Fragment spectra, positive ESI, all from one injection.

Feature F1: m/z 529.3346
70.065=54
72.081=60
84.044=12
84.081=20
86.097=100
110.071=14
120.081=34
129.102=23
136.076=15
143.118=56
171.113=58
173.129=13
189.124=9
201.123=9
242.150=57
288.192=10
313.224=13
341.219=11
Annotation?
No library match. Formula candidates: C24H45N6O7+ (100% of fragment height). Fragments with one fitting formula: 173.129 C8H17N2O2+, 171.113 C8H15N2O2+, 143.118 C7H15N2O+, 136.076 C8H10NO+, 129.102 C6H13N2O+, 120.081 C8H10N+, 110.071 C5H8N3+, 86.097 C5H12N+, 84.081 C5H10N+, 84.044 C4H6NO+, 72.081 C4H10N+, 70.065 C4H8N+. Possible markers: 136.076 (tyrosine immonium), 120.081 (phenylalanine immonium), 86.097 (leucine or isoleucine immonium). It comes off at 3.2 min.

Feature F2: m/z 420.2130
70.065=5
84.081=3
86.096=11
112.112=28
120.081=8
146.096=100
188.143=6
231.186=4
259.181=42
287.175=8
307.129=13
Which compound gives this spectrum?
Best ion formula, uncertain: C21H30N3O6+. Estimated probability 0.52. It comes off at 3.2 min.
Peak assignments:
  70.065 C4H8N+
  86.096 C5H12N+
  112.112 C7H14N+
  120.081 C8H10N+
  146.096 C10H12N+
  188.143 C13H18N+
  259.181 C16H23N2O+
  287.175 C17H23N2O2+
  307.129 C15H19N2O5+

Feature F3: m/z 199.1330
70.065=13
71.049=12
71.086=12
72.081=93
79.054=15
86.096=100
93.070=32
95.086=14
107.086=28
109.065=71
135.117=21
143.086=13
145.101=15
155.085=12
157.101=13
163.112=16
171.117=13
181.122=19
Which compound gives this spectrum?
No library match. No confident formula. Mass differences fit H2O to 181.122, 2 H2O to 163.112, 3 H2O to 145.101, CH2O2 + H2O to 135.117. Fragments with one fitting formula: 135.117 C10H15+, 109.065 C7H9O+, 107.086 C8H11+, 95.086 C7H11+, 93.070 C7H9+, 79.054 C6H7+, 71.086 C5H11+, 71.049 C4H7O+. It comes off at 3.2 min.

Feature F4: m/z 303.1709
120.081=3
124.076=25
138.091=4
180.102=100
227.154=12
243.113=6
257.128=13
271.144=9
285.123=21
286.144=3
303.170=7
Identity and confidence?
Best ion formula, uncertain: C17H23N2O3+. Estimated probability 0.75. It comes off at 3.2 min.
Peak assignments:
  124.076 C7H10NO+
  138.091 C8H12NO+
  180.102 C10H14NO2+
  227.154 C15H19N2+
  243.113 C14H15N2O2+
  257.128 C15H17N2O2+
  271.144 C16H19N2O2+
  303.170 C17H23N2O3+ (precursor)

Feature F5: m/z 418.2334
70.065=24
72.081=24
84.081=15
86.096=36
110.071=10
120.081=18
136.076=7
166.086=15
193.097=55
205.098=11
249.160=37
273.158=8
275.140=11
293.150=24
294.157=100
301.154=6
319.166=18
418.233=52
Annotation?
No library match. Formula candidates: C22H32N3O5+ (97% of fragment height). The first would be C22H31N3O5 as [M+H]+. If C22H32N3O5+: assigned ions: 319.166 C17H23N2O4+, 301.154 C17H21N2O3+, 293.150 C15H21N2O4+, 275.140 C15H19N2O3+, 249.160 C14H21N2O2+, 205.098 C11H13N2O2+, 193.097 C10H13N2O2+, 166.086 C9H12NO2+, 136.076 C8H10NO+, 120.081 C8H10N+, 110.071 C5H8N3+, 86.096 C5H12N+, 84.081 C5H10N+, 72.081 C4H10N+, 70.065 C4H8N+. It comes off at 3.3 min.

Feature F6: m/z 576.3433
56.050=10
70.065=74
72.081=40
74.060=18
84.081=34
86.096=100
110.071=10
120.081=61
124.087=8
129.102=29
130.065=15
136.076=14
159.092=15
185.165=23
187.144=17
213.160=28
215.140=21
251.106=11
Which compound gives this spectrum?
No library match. Formula candidates: C34H46N3O5+ (100% of fragment height). Fragments with one fitting formula: 159.092 C10H11N2+, 136.076 C8H10NO+, 130.065 C9H8N+, 129.102 C6H13N2O+, 120.081 C8H10N+, 110.071 C5H8N3+, 86.096 C5H12N+, 84.081 C5H10N+, 74.060 C3H8NO+, 72.081 C4H10N+, 70.065 C4H8N+, 56.050 C3H6N+. Possible markers: 159.092 (tryptophan immonium), 130.065 (indole methylene), 120.081 (phenylalanine immonium). It comes off at 3.3 min.

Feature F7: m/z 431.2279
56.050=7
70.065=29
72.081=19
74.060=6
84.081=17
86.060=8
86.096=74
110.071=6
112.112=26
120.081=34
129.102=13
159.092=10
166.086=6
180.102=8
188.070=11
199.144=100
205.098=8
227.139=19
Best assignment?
Best ion formula, uncertain: C22H31N4O5+. Estimated probability 0.74. It comes off at 3.3 min.
Peak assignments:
  56.050 C3H6N+
  70.065 C4H8N+
  72.081 C4H10N+
  74.060 C3H8NO+
  84.081 C5H10N+
  86.060 C4H8NO+
  86.096 C5H12N+
  110.071 C5H8N3+
  112.112 C7H14N+
  120.081 C8H10N+
  129.102 C6H13N2O+
  159.092 C10H11N2+
  166.086 C9H12NO2+
  180.102 C10H14NO2+
  188.070 C11H10NO2+
  199.144 C10H19N2O2+
  205.098 C11H13N2O2+
  227.139 C11H19N2O3+

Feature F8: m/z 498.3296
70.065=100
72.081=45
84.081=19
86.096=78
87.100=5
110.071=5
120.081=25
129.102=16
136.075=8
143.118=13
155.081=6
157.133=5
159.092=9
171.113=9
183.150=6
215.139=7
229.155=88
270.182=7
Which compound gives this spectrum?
[M+H]+ of C24H43N5O6; a weak lead is CCC(C)C(N)C(=O)NC(C(=O)N1CCCC1C(=O)NC(C(=O)NC(C)C(=O)O)C(C)C)C(C)C or something close to it. Likely class: Polypeptides. Estimated probability 0.50. It comes off at 3.3 min.
Peak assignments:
  70.065 C4H8N+
  72.081 C4H10N+
  84.081 C5H10N+
  86.096 C5H12N+
  110.071 C5H8N3+
  120.081 C8H10N+
  129.102 C6H13N2O+
  136.075 C8H10NO+
  143.118 C7H15N2O+
  155.081 C7H11N2O2+
  157.133 C8H17N2O+
  159.092 C10H11N2+
  171.113 C8H15N2O2+
  183.150 C10H19N2O+
  215.139 C10H19N2O3+
  229.155 C11H21N2O3+
  270.182 C13H24N3O3+

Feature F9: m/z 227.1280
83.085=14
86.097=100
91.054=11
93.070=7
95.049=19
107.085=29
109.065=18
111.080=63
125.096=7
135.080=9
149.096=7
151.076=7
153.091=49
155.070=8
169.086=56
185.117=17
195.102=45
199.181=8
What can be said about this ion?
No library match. No confident formula. Mass differences fit CH4O to 195.102, C2H2O to 185.117. Fragments with one fitting formula: 155.070 C8H11O3+, 151.076 C9H11O2+, 135.080 C9H11O+, 125.096 C8H13O+, 111.080 C7H11O+, 109.065 C7H9O+, 107.085 C8H11+, 95.049 C6H7O+, 93.070 C7H9+, 91.054 C7H7+, 86.097 C5H12N+, 83.085 C6H11+. Possible markers: 86.097 (leucine or isoleucine immonium). It comes off at 3.3 min.

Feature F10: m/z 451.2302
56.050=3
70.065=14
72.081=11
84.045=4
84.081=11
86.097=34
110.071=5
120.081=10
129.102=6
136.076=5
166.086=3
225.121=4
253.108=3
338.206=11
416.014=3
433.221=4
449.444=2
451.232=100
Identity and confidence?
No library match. Formula candidates: C20H31N6O6+ (86% of fragment height). Mass differences fit H2O to 433.221. Fragments with one fitting formula: 136.076 C8H10NO+, 129.102 C6H13N2O+, 120.081 C8H10N+, 110.071 C5H8N3+, 86.097 C5H12N+, 84.081 C5H10N+, 84.045 C4H6NO+, 72.081 C4H10N+, 70.065 C4H8N+, 56.050 C3H6N+. Possible markers: 120.081 (phenylalanine immonium), 110.071 (histidine immonium), 86.097 (leucine or isoleucine immonium). It comes off at 3.3 min.

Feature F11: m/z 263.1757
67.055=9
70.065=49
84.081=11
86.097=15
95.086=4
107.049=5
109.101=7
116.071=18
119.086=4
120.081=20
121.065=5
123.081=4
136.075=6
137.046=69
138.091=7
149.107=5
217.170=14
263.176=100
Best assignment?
Best ion formula, uncertain: C15H23N2O2+. A better scan would help confirm this. Estimated probability 0.78. It comes off at 3.3 min.
Peak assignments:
  67.055 C5H7+
  70.065 C4H8N+
  84.081 C5H10N+
  86.097 C5H12N+
  95.086 C7H11+
  107.049 C7H7O+
  109.101 C8H13+
  116.071 C5H10NO2+
  119.086 C9H11+
  120.081 C8H10N+
  121.065 C8H9O+
  123.081 C8H11O+
  136.075 C8H10NO+
  138.091 C8H12NO+
  149.107 C9H13N2+
  217.170 C14H21N2+
  263.176 C15H23N2O2+ (precursor)

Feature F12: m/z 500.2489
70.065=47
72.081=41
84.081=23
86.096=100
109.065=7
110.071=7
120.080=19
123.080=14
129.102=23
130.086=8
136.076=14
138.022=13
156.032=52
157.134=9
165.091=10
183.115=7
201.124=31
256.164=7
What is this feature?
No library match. No confident formula. Fragments with one fitting formula: 157.134 C8H17N2O+, 136.076 C8H10NO+, 130.086 C6H12NO2+, 123.080 C8H11O+, 120.080 C8H10N+, 110.071 C5H8N3+, 109.065 C7H9O+, 86.096 C5H12N+, 84.081 C5H10N+, 72.081 C4H10N+, 70.065 C4H8N+. Possible markers: 120.080 (phenylalanine immonium), 86.096 (leucine or isoleucine immonium), 84.081 (lysine or pipecolate immonium). It comes off at 3.3 min.

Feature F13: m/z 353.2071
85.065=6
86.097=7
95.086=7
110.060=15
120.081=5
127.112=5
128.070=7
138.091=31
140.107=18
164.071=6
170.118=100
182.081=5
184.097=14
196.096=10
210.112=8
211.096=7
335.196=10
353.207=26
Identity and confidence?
Best ion formula, uncertain: C18H29N2O5+. A better scan would help confirm this. Estimated probability 0.85. It comes off at 3.4 min.
Peak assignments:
  85.065 C5H9O+
  86.097 C5H12N+
  95.086 C7H11+
  110.060 C6H8NO+
  120.081 C8H10N+
  127.112 C8H15O+
  128.070 C6H10NO2+
  138.091 C8H12NO+
  140.107 C8H14NO+
  164.071 C9H10NO2+
  170.118 C9H16NO2+
  182.081 C9H12NO3+
  184.097 C9H14NO3+
  196.096 C10H14NO3+
  210.112 C11H16NO3+
  211.096 C11H15O4+
  335.196 C18H27N2O4+
  353.207 C18H29N2O5+ (precursor)

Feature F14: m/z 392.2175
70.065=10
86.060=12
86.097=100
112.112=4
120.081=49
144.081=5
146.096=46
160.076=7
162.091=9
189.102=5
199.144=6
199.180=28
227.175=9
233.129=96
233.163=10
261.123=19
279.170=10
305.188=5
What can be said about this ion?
C20H30N3O5+; most likely C20H29N3O5 as [M+H]+. No structure assigned. Estimated probability 0.85. It comes off at 3.4 min.
Peak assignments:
  70.065 C4H8N+
  86.060 C4H8NO+
  86.097 C5H12N+
  112.112 C7H14N+
  120.081 C8H10N+
  144.081 C10H10N+
  146.096 C10H12N+
  160.076 C10H10NO+
  162.091 C10H12NO+
  189.102 C11H13N2O+
  199.144 C10H19N2O2+
  199.180 C11H23N2O+
  227.175 C12H23N2O2+
  233.129 C13H17N2O2+
  261.123 C14H17N2O3+
  279.170 C15H23N2O3+

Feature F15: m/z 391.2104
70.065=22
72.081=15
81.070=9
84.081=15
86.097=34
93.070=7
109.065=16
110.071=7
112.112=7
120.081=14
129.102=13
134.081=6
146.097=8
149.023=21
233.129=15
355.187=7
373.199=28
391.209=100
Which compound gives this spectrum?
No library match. Formula candidates: C18H27N6O4+ (100% of fragment height). Mass differences fit H2O to 373.199. Fragments with one fitting formula: 146.097 C10H12N+, 134.081 C5H12NO3+, 129.102 C6H13N2O+, 120.081 C8H10N+, 112.112 C7H14N+, 109.065 C7H9O+, 93.070 C7H9+, 86.097 C5H12N+, 84.081 C5H10N+, 81.070 C6H9+, 72.081 C4H10N+, 70.065 C4H8N+. Possible markers: 120.081 (phenylalanine immonium), 86.097 (leucine or isoleucine immonium), 84.081 (lysine or pipecolate immonium). It comes off at 3.4 min.

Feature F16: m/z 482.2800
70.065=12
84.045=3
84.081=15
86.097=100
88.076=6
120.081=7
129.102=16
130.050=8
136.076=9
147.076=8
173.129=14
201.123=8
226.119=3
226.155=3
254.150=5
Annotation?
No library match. Formula candidates: C23H40N5O4S+ (94% of fragment height). Fragments with one fitting formula: 173.129 C8H17N2O2+, 147.076 C5H11N2O3+, 136.076 C8H10NO+, 130.050 C5H8NO3+, 129.102 C6H13N2O+, 120.081 C8H10N+, 88.076 C4H10NO+, 86.097 C5H12N+, 84.081 C5H10N+, 70.065 C4H8N+. Possible markers: 86.097 (leucine or isoleucine immonium). It comes off at 3.4 min.

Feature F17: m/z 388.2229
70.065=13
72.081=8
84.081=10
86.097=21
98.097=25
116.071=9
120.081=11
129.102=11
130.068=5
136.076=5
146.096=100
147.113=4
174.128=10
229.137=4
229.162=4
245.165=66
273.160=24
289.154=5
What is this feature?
C21H30N3O4+; most likely C21H29N3O4 as [M+H]+. No structure assigned. Estimated probability 0.79. It comes off at 3.4 min.
Peak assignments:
  70.065 C4H8N+
  72.081 C4H10N+
  84.081 C5H10N+
  86.097 C5H12N+
  98.097 C6H12N+
  116.071 C5H10NO2+
  120.081 C8H10N+
  129.102 C6H13N2O+
  136.076 C8H10NO+
  146.096 C10H12N+
  174.128 C12H16N+
  245.165 C15H21N2O+
  273.160 C16H21N2O2+
  289.154 C16H21N2O3+
Candidates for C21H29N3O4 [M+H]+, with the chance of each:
  Lisinopril (8r,s)-diketopiperazine, NCCCCC1C(=O)N2CCCC2C(=O)N1C(CCc1ccccc1)C(=O)O 0.10
  other 0.90

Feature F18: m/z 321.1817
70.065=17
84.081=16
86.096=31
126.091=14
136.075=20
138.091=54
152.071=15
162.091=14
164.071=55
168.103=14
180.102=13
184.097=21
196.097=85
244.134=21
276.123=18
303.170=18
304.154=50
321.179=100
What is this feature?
Best ion formula, uncertain: C17H25N2O4+. A better scan would help confirm this. Estimated probability 0.61. It comes off at 3.5 min.
Peak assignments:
  70.065 C4H8N+
  84.081 C5H10N+
  86.096 C5H12N+
  126.091 C7H12NO+
  136.075 C8H10NO+
  138.091 C8H12NO+
  152.071 C8H10NO2+
  162.091 C10H12NO+
  164.071 C9H10NO2+
  168.103 C9H14NO2+
  180.102 C10H14NO2+
  184.097 C9H14NO3+
  196.097 C10H14NO3+
  244.134 C15H18NO2+
  276.123 C15H18NO4+
  303.170 C17H23N2O3+
  304.154 C17H22NO4+
  321.179 C17H25N2O4+ (precursor)

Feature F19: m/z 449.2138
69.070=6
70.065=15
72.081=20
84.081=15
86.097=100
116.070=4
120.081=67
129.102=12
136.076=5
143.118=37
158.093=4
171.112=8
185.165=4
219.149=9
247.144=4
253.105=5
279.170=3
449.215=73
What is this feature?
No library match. Formula candidates: C20H29N6O6+ (97% of fragment height). Fragments with one fitting formula: 143.118 C7H15N2O+, 136.076 C8H10NO+, 129.102 C6H13N2O+, 120.081 C8H10N+, 86.097 C5H12N+, 84.081 C5H10N+, 72.081 C4H10N+, 70.065 C4H8N+, 69.070 C5H9+. Possible markers: 120.081 (phenylalanine immonium), 86.097 (leucine or isoleucine immonium), 70.065 (proline immonium). It comes off at 3.5 min.

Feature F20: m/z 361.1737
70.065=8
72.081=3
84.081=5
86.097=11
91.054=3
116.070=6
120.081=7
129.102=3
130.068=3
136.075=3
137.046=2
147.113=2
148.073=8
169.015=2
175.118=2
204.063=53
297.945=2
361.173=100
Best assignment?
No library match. No confident formula. Fragments with one fitting formula: 129.102 C6H13N2O+, 120.081 C8H10N+, 116.070 C5H10NO2+, 91.054 C7H7+, 86.097 C5H12N+, 84.081 C5H10N+, 72.081 C4H10N+, 70.065 C4H8N+. Possible markers: 86.097 (leucine or isoleucine immonium), 70.065 (proline immonium). It comes off at 3.5 min.

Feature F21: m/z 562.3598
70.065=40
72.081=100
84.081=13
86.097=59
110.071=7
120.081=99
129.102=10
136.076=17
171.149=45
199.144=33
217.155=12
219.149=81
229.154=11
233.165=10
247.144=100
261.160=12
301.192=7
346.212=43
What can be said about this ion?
C29H48N5O6+; most likely C29H47N5O6 as [M+H]+. No structure assigned. Estimated probability 0.77. It comes off at 3.5 min.
Peak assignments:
  70.065 C4H8N+
  72.081 C4H10N+
  84.081 C5H10N+
  86.097 C5H12N+
  110.071 C5H8N3+
  120.081 C8H10N+
  129.102 C6H13N2O+
  136.076 C8H10NO+
  171.149 C9H19N2O+
  199.144 C10H19N2O2+
  217.155 C10H21N2O3+
  219.149 C13H19N2O+
  229.154 C11H21N2O3+
  233.165 C14H21N2O+
  247.144 C14H19N2O2+
  261.160 C15H21N2O2+
  301.192 C18H25N2O2+
  346.212 C19H28N3O3+
Candidates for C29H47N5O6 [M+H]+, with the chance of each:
  CC(C)CC(N)C(=O)NC(C)(C)C(=O)NC(CC(C)C)C(=O)NC(C)(C)C(=O)NC(Cc1ccccc1)C(=O)O 0.06
  CCC(C)C(NC(=O)C(NC(=O)C(N)Cc1ccccc1)C(C)C)C(=O)NC(C(=O)NC(C)C(=O)O)C(C)CC (in silico) 0.05
  CC(C)CC(NC(=O)C(N)Cc1ccccc1)C(=O)NC(C)C(=O)NC(CC(C)C)C(=O)NC(C(=O)O)C(C)C 0.05
  CCC(C)C(NC(=O)C(C)NC(=O)C(NC(=O)C(N)Cc1ccccc1)C(C)C)C(=O)NC(CC(C)C)C(=O)O (in silico) 0.03
  CCC(C)C(N)C(=O)NC(CC(C)C)C(=O)NC(Cc1ccccc1)C(=O)NC(C(=O)NC(C)C(=O)O)C(C)C (in silico) 0.03
  other 0.78

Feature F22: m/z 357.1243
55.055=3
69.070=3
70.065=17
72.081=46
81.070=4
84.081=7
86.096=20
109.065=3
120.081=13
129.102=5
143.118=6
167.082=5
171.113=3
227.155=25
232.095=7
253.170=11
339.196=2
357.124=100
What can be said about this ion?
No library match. Formula candidates: C17H22N2NaO3S+ (97% of fragment height). Fragments with one fitting formula: 171.113 C8H15N2O2+, 167.082 C8H11N2O2+, 143.118 C7H15N2O+, 129.102 C6H13N2O+, 120.081 C8H10N+, 109.065 C7H9O+, 86.096 C5H12N+, 84.081 C5H10N+, 81.070 C6H9+, 72.081 C4H10N+, 70.065 C4H8N+, 69.070 C5H9+, 55.055 C4H7+. Possible markers: 120.081 (phenylalanine immonium), 86.096 (leucine or isoleucine immonium), 84.081 (lysine or pipecolate immonium). It comes off at 3.5 min.

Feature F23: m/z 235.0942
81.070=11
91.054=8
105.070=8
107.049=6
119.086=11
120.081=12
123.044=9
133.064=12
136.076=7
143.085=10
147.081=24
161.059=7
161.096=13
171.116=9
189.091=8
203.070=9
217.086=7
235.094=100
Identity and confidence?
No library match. No confident formula. Fragments with one fitting formula: 123.044 C7H7O2+, 119.086 C9H11+, 107.049 C7H7O+, 105.070 C8H9+, 91.054 C7H7+, 81.070 C6H9+. Possible markers: 91.054 (benzyl or tropylium). It comes off at 3.5 min.

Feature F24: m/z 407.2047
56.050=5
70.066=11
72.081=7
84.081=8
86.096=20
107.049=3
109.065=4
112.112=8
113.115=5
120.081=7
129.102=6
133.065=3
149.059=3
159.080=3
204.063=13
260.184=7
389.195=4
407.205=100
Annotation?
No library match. No confident formula. Mass differences fit H2O to 389.195. Fragments with one fitting formula: 129.102 C6H13N2O+, 120.081 C8H10N+, 112.112 C7H14N+, 109.065 C7H9O+, 107.049 C7H7O+, 86.096 C5H12N+, 84.081 C5H10N+, 72.081 C4H10N+, 70.066 C4H8N+, 56.050 C3H6N+. Possible markers: 120.081 (phenylalanine immonium), 86.096 (leucine or isoleucine immonium), 84.081 (lysine or pipecolate immonium). It comes off at 3.5 min.

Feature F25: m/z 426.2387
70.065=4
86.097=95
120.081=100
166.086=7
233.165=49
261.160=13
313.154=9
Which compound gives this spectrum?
[M+H]+ of C24H31N3O4; a weak lead is Leu-Phe-Phe, CC(C)CC(N)C(=O)NC(Cc1ccccc1)C(=O)NC(Cc1ccccc1)C(=O)O or something close to it. Likely class: Polypeptides. Estimated probability 0.53. It comes off at 3.5 min.
Peak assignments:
  86.097 C5H12N+
  120.081 C8H10N+
  166.086 C9H12NO2+
  233.165 C14H21N2O+
  261.160 C15H21N2O2+
  313.154 C18H21N2O3+
Candidates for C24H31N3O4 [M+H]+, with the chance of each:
  Phe-Leu-Phe, CC(C)CC(NC(=O)C(N)Cc1ccccc1)C(=O)NC(Cc1ccccc1)C(=O)O 0.25
  Leu-Phe-Phe, CC(C)CC(N)C(=O)NC(Cc1ccccc1)C(=O)NC(Cc1ccccc1)C(=O)O 0.14
  Phe-Phe-Leu, CC(C)CC(NC(=O)C(Cc1ccccc1)NC(=O)C(N)Cc1ccccc1)C(=O)O 0.04
  Phe-Ile-Phe, CCC(C)C(NC(=O)C(N)Cc1ccccc1)C(=O)NC(Cc1ccccc1)C(=O)O 0.03
  other 0.54

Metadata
Source given for the study: environmental samples
Instrument: Q Exactive
Method: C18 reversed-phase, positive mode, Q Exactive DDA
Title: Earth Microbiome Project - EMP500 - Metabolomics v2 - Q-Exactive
